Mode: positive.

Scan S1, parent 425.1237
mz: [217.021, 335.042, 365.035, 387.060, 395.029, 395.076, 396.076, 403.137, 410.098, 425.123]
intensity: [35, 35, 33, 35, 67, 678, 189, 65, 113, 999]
annotation: [null, null, null, null, null, "C19H16NaO8+ (loss of C2H6)", null, null, null, "precursor"]
Result: C21H22NaO8+; most likely C21H22O8 as [M+Na]+. No structure assigned. Likely class: Flavonoids. A better scan would help confirm this. Confidence 0.78. It comes off at 316 s.

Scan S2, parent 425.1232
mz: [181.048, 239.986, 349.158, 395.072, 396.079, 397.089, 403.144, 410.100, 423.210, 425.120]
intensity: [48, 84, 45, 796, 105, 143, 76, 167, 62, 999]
annotation: [null, null, null, "C19H16NaO8+ (loss of C2H6)", null, "C19H18NaO8+ (loss of C2H4)", null, null, null, "precursor"]
Result: Tentatively Nobiletin, COc1ccc(-c2cc(=O)c3c(OC)c(OC)c(OC)c(OC)c3o2)cc1OC (C21H22O8, [M+Na]+). Likely class: Flavonoids. Confidence 0.67. It comes off at 317 s.
Possible structures for C21H22O8 [M+Na]+ (probability): Nobiletin, COc1ccc(-c2cc(=O)c3c(OC)c(OC)c(OC)c(OC)c3o2)cc1OC: 0.67; something else: 0.33

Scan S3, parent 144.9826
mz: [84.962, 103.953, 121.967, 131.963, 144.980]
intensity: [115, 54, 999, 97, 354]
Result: Probably not a sample metabolite as such: chromium adduct ion, CrC2H7NO3+. Confidence 0.86. It comes off at 317 s.

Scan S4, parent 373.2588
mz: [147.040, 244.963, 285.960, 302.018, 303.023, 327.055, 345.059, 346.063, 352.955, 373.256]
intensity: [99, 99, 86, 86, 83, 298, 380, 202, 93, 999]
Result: Tentative composition C18H38NaO6+. Another ion of the same compound would help confirm this. It comes off at 318 s.

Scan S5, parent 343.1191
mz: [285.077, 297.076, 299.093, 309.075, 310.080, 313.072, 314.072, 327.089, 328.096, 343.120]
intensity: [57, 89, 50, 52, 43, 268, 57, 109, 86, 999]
annotation: ["C16H13O5+ (loss of C3H6O)", "C17H13O5+ (loss of C2H6O)", null, "C18H13O5+ (loss of CH6O)", null, "C17H13O6+ (loss of C2H6)", null, null, null, "precursor"]
Result: Tentatively Scutellarein tetramethyl ether, COc1ccc(-c2cc(=O)c3c(OC)c(OC)c(OC)cc3o2)cc1 or a related isomer (C19H18O6, [M+H]+). A better scan would help confirm this. Confidence 0.50. It comes off at 319 s.

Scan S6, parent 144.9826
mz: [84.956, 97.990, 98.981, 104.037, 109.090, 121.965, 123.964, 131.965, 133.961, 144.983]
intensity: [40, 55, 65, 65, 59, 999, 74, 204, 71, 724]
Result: Reads as inorganic or metal-containing ion. Confidence 0.80. It comes off at 323 s.

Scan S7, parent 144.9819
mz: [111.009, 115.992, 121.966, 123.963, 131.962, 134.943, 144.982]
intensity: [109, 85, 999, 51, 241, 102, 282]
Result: Reads as inorganic or metal-containing ion. Confidence 0.80. It comes off at 325 s.

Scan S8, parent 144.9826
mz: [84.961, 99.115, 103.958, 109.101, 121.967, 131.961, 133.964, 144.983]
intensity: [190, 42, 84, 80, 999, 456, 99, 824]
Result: Reads as inorganic or metal-containing ion. Confidence 0.80. It comes off at 327 s.

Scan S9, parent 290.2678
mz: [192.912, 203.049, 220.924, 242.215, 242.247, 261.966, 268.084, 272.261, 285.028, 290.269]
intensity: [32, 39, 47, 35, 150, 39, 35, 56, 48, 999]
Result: Tentative composition C16H36NO3+. A better scan would help confirm this. It comes off at 329 s.

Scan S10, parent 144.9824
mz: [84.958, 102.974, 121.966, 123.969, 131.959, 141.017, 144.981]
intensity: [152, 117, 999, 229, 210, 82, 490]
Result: Tentative composition C5H2N2NaS+. A better scan would help confirm this. Much of the strong signal is not assigned to this ion. It comes off at 331 s.

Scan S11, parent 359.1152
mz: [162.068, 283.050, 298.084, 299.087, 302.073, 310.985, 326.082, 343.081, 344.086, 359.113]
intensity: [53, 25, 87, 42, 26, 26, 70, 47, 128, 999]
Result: The ion is C19H19O7+. A better scan would help confirm this. It comes off at 336 s.

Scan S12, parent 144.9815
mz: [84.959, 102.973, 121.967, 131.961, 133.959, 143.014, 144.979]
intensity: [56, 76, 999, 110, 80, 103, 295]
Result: Reads as inorganic or metal-containing ion. Confidence 0.80. It comes off at 337 s.

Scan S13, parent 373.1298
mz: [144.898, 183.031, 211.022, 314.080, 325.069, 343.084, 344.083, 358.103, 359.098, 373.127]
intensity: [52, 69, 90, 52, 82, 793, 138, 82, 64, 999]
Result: The ion is C20H21O7+. It comes off at 341 s.

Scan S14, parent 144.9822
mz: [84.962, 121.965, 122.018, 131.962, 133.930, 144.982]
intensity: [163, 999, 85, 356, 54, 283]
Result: Tentative composition C5H2N2NaS+. A better scan would help confirm this. Much of the strong signal is not assigned to this ion. It comes off at 341 s.

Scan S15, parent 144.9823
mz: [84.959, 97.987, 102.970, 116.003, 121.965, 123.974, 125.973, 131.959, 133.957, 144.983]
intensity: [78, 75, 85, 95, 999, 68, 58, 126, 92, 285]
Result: Tentative composition C5H2N2NaS+. A better scan would help confirm this. Much of the strong signal is not assigned to this ion. It comes off at 342 s.

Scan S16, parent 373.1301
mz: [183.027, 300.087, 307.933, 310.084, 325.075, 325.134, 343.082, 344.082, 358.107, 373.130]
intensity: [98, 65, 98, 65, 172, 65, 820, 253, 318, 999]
annotation: ["C8H7O5+", null, null, null, null, null, "C18H15O7+ (loss of C2H6)", null, null, "precursor"]
Result: Tentatively Tangeritin, COc1ccc(-c2cc(=O)c3c(OC)c(OC)c(OC)c(OC)c3o2)cc1 or a related isomer (C20H20O7, [M+H]+). Likely class: Flavonoids. Confidence 0.58. It comes off at 344 s.
Possible structures for C20H20O7 [M+H]+ (probability): Tangeritin, COc1ccc(-c2cc(=O)c3c(OC)c(OC)c(OC)c(OC)c3o2)cc1: 0.11; Auranetin, COc1ccc(-c2oc3c(OC)c(OC)c(OC)cc3c(=O)c2OC)cc1: 0.06; 5,6,7,8-tetramethoxy-2-(3-methoxyphenyl)chromen-4-one, COc1cccc(-c2cc(=O)c3c(OC)c(OC)c(OC)c(OC)c3o2)c1: 0.05; something else: 0.78

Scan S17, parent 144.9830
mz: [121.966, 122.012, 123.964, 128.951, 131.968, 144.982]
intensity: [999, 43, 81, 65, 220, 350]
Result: Tentative composition C5H2N2NaS+. A better scan would help confirm this. Much of the strong signal is not assigned to this ion. It comes off at 344 s.

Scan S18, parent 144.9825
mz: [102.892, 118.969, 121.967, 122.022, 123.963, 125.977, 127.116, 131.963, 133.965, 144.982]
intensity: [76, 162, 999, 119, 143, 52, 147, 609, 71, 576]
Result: Reads as inorganic or metal-containing ion. Confidence 0.80. It comes off at 345 s.

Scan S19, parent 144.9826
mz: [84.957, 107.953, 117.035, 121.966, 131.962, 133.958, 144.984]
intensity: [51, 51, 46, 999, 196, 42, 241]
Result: Tentative composition C5H2N2NaS+. A better scan would help confirm this. Much of the strong signal is not assigned to this ion. It comes off at 346 s.

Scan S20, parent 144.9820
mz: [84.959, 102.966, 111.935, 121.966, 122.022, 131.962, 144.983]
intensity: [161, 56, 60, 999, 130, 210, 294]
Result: Reads as inorganic or metal-containing ion. Confidence 0.80. It comes off at 346 s.

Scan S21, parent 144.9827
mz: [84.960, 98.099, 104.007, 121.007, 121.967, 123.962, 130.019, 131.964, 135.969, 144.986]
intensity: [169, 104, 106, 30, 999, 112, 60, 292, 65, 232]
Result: Reads as inorganic or metal-containing ion. Confidence 0.80. It comes off at 348 s.

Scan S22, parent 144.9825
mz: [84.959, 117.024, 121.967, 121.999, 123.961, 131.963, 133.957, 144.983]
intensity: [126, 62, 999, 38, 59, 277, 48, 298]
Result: Reads as inorganic or metal-containing ion. Confidence 0.80. It comes off at 349 s.

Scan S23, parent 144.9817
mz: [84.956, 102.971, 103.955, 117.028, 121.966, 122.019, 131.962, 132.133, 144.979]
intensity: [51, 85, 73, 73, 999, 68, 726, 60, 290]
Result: Reads as inorganic or metal-containing ion. Confidence 0.80. It comes off at 350 s.

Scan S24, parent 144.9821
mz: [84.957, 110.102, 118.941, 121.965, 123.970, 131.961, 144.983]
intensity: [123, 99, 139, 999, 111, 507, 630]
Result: Reads as inorganic or metal-containing ion. Confidence 0.80. It comes off at 351 s.

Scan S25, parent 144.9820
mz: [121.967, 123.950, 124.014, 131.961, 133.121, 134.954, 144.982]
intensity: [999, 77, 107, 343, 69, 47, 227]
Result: Reads as inorganic or metal-containing ion. Confidence 0.80. It comes off at 351 s.

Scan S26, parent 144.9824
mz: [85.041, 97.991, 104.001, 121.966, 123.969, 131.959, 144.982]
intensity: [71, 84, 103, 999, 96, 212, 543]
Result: Reads as inorganic or metal-containing ion. Confidence 0.80. It comes off at 354 s.

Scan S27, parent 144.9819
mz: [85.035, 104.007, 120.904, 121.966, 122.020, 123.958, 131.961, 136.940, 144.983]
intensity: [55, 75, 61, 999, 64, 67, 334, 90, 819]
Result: Reads as inorganic or metal-containing ion. Confidence 0.80. It comes off at 356 s.

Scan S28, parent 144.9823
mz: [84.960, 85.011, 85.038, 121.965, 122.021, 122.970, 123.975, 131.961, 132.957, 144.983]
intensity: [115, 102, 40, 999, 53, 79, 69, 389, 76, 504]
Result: Tentative composition C5H2N2NaS+. A better scan would help confirm this. Much of the strong signal is not assigned to this ion. It comes off at 357 s.

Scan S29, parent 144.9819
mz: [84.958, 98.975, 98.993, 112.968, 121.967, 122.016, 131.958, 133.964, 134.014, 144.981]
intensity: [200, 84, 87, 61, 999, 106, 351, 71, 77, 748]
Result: Tentative composition C5H2N2NaS+. A better scan would help confirm this. Much of the strong signal is not assigned to this ion. It comes off at 357 s.

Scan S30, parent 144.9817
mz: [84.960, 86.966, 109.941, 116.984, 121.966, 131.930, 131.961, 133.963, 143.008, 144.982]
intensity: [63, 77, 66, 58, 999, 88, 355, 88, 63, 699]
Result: Reads as inorganic or metal-containing ion. Confidence 0.80. It comes off at 358 s.

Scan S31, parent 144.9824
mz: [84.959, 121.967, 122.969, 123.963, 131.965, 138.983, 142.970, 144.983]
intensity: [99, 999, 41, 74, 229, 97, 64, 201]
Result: Reads as inorganic or metal-containing ion. Confidence 0.80. It comes off at 360 s.

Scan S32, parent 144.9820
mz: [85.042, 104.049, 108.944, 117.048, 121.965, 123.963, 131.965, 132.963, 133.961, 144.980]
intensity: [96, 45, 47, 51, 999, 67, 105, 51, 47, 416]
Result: Reads as inorganic or metal-containing ion. Confidence 0.80. It comes off at 361 s.

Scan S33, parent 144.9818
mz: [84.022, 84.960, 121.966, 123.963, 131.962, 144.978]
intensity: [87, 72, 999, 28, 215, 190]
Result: Reads as inorganic or metal-containing ion. Confidence 0.80. It comes off at 361 s.

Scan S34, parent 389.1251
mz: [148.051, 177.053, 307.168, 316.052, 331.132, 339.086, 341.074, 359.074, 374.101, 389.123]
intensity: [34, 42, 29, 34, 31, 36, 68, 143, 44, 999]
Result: The ion is C20H21O8+. A better scan would help confirm this. It comes off at 362 s.

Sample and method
Source: Citrus sinensis
MS platform: maXis 4G
Preparation in this study: Leaf tissue extracted with ethanol; LC-MS on a maXis 4G QTOF, plate-based runs with ethanol blanks and pooled QC injections.
Study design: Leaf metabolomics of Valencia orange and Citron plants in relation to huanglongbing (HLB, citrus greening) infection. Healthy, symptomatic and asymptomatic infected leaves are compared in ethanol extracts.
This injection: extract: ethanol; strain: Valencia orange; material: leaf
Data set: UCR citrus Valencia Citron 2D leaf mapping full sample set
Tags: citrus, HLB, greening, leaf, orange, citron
